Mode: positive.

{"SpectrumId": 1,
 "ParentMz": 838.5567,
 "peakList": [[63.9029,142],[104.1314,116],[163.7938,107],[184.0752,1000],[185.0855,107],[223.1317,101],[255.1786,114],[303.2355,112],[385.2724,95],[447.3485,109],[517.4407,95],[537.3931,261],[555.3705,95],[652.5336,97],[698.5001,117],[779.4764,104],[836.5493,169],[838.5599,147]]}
Best ion formula, uncertain: C46H81NO10P+. Retention 555 s.
Peak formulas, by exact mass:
  838.5599: C46H81NO10P+ precursor
  555.3705: C34H51O6+
  447.3485: C28H47O4+
  223.1317: C13H19O3+

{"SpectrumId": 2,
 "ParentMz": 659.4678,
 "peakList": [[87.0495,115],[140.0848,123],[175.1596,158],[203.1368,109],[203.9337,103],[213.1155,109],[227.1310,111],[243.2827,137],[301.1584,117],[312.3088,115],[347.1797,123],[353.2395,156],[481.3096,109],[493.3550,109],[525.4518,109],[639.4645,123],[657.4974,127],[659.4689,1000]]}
Best ion formula, uncertain: C34H68NaO10+. Another ion of the same compound would help confirm this. Some main peaks are unassigned, so the spectrum may be mixed. Retention 578 s.

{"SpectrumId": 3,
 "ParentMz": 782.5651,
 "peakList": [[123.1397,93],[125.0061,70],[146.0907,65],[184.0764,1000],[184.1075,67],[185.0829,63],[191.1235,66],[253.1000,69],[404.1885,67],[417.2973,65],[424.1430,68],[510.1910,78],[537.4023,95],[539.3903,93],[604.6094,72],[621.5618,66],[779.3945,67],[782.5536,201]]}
Probably PC 36:4, C44H80NO8P, as [M+H]+. Retention 550 s.

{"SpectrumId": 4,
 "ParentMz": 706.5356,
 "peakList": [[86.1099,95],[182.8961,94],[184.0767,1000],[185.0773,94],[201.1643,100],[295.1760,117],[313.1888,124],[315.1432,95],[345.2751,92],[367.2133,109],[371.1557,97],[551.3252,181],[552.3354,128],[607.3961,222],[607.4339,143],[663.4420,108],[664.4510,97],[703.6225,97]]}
Probably PC 30:0, C38H76NO8P, as [M+H]+. Retention 593 s.
Peak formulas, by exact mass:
  607.4339: C32H64O8P+
  313.1888: C16H27NO5+•
  201.1643: C15H21+

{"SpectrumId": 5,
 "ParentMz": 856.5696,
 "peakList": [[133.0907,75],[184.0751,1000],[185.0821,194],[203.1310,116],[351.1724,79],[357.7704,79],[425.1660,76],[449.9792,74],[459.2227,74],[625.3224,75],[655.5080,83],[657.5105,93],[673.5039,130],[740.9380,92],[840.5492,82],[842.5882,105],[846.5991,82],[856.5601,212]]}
Best ion formula, uncertain: C46H83NO11P+. Retention 572 s.
Peak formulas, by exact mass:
  856.5601: C46H83NO11P+ precursor
  203.1310: C13H17NO+•

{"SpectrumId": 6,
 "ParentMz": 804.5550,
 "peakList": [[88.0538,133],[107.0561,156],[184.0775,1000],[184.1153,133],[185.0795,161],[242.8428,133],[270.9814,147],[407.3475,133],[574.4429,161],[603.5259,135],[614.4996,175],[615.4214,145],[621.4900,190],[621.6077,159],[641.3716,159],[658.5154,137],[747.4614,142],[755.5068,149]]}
Best ion formula, uncertain: C46H79NO8P+. A better scan would help confirm this. Retention 567 s.

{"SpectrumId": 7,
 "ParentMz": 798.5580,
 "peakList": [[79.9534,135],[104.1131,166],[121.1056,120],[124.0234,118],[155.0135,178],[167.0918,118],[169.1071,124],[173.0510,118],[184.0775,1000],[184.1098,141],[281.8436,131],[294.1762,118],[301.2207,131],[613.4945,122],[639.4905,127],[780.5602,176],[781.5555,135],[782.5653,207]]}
Best ion formula, uncertain: C44H81NO9P+. A better scan would help confirm this. Retention 560 s.

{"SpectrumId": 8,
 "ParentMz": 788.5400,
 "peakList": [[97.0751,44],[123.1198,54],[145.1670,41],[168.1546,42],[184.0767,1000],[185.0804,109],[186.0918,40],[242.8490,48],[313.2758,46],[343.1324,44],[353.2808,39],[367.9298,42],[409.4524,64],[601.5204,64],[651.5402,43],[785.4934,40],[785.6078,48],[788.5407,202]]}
Ion C42H79NO10P+, likely [M+H]+ of C42H78NO10P; structure open. Retention 574 s.
Peak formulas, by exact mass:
  788.5407: C42H79NO10P+ precursor
  601.5204: C39H69O4+

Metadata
Organism or sample type: Mus musculus
MS platform: maXis
Sex: female
Health: healthy
Extract: ethanol-water (9:1)
Genotype: germ free
Method: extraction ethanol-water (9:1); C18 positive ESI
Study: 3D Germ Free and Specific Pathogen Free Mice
